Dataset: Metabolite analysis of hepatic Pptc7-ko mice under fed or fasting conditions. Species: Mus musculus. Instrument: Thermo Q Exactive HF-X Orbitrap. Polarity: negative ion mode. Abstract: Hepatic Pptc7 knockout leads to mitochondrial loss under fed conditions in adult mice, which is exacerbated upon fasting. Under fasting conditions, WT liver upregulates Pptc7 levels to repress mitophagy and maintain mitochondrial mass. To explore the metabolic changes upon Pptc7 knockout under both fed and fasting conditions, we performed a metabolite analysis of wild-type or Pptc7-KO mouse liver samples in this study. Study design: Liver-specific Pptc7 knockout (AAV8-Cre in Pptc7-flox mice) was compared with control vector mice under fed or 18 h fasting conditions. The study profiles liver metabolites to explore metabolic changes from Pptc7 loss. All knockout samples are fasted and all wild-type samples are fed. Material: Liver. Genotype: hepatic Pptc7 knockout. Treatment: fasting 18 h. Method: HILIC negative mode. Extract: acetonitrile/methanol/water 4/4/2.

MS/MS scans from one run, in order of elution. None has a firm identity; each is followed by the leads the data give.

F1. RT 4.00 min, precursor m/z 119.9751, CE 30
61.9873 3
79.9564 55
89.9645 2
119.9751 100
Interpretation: Ion C2H2NO3S-, likely [M-H]- of C2H3NO3S; structure open.
Possible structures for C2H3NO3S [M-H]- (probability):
  cyanomethanesulfonic acid, N#CCS(=O)(=O)O, p=0.11
  oxirene-2-sulfonamide, NS(=O)(=O)C1=CO1, p=0.04
  none of these, p=0.85

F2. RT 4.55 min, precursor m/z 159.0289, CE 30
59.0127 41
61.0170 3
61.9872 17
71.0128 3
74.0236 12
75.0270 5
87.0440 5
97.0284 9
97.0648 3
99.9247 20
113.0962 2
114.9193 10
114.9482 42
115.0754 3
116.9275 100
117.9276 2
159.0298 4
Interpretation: The ion is C6H7O5-. Much of the strong signal is not assigned to this ion. The spectrum may be mixed.

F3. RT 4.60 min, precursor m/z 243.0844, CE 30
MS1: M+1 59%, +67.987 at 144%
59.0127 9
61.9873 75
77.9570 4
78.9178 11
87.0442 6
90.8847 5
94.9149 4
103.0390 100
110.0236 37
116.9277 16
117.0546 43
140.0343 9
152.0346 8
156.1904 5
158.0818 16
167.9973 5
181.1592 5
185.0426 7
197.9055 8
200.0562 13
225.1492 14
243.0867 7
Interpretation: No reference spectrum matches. No formula scored well.

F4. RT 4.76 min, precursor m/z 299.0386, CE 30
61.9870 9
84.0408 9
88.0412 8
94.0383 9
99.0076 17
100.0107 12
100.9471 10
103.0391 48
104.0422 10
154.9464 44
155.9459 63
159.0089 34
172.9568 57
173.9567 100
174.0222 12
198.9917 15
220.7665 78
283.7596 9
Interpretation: Reads as inorganic or metal-containing ion. The spectrum may be mixed.

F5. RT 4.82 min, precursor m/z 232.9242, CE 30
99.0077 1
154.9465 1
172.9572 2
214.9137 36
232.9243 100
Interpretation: Reads as inorganic or metal-containing ion.

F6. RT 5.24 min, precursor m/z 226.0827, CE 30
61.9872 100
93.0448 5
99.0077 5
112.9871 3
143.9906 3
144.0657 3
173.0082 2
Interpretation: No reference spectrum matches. Formula candidates: C9H12N3O4- (81% of fragment height). Under C9H12N3O4-: peaks explained: 99.0077 C4H3O3-, 93.0448 C5H5N2-. The spectrum may be mixed.

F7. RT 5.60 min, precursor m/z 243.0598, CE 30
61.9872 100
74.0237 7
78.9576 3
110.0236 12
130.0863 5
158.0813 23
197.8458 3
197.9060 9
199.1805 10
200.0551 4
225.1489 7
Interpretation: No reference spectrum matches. No formula scored well.

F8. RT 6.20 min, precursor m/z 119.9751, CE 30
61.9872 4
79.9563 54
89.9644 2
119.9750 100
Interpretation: Ion C2H2NO3S-, likely [M-H]- of C2H3NO3S; structure open.
Annotated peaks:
  m/z 119.9750 precursor
  m/z 89.9644 CNO2S- (CH2O lost)
Possible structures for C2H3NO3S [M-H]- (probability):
  cyanomethanesulfonic acid, N#CCS(=O)(=O)O, p=0.11
  oxirene-2-sulfonamide, NS(=O)(=O)C1=CO1, p=0.04
  none of these, p=0.85

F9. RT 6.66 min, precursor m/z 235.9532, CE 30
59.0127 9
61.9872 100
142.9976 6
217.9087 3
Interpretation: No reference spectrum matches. No formula scored well. The spectrum may be mixed.

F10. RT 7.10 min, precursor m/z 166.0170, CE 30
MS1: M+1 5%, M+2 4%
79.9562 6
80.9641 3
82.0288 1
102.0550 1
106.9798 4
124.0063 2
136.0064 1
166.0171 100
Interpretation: Likely N-Acetyltaurine, CC(=O)NCCS(=O)(=O)O (C4H9NO4S, [M-H]-). Class: Organic sulfonic acids and derivatives.
Annotated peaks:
  m/z 166.0171 precursor
  m/z 136.0064 C3H6NO3S- (CH2O lost)
  m/z 124.0063 C2H6NO3S- taurine
  m/z 106.9798 C2H3O3S- (C2H5NO lost)
  m/z 102.0550 C4H8NO2- (O2S lost)
  m/z 82.0288 C4H4NO- (H4O3S lost)
  m/z 80.9641 HO3S- (C4H7NO lost)
Possible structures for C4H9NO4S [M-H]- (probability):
  N-Acetyltaurine, CC(=O)NCCS(=O)(=O)O, p=0.74
  none of these, p=0.26

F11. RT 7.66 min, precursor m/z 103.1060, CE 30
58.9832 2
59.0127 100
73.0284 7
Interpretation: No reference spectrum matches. No formula scored well. The spectrum may be mixed.

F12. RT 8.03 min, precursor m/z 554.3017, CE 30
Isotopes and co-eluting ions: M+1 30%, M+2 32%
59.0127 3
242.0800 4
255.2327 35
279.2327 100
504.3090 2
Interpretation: A weak lead: LPC 18:2, C26H50NO7P, [M+Cl]-.

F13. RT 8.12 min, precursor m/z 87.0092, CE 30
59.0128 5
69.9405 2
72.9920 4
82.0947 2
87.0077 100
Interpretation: Ion formula probably C3H3O3-.
Annotated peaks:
  m/z 87.0077 precursor
  m/z 72.9920 C2HO3- (CH2 lost)
  m/z 59.0128 C2H3O2- (CO lost)
Possible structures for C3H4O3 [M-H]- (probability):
  Pyruvic acid, CC(=O)C(=O)O, p=0.38
  none of these, p=0.62

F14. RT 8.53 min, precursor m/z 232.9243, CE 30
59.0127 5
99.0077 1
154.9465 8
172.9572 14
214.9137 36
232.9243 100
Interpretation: Reads as inorganic or metal-containing ion.

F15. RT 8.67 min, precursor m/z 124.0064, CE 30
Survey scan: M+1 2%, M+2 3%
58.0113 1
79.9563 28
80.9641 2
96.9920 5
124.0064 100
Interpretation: Reads as inorganic or metal-containing ion.

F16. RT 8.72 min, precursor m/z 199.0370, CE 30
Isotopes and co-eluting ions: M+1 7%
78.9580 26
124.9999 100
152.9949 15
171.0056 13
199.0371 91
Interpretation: Ion formula probably C5H12O6P-.
Annotated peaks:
  m/z 199.0371 precursor
  m/z 171.0056 C3H8O6P- (C2H4 lost)
  m/z 152.9949 C3H6O5P- (C2H6O lost)
  m/z 124.9999 C2H6O4P- (C3H6O2 lost)
  m/z 78.9580 O3P-
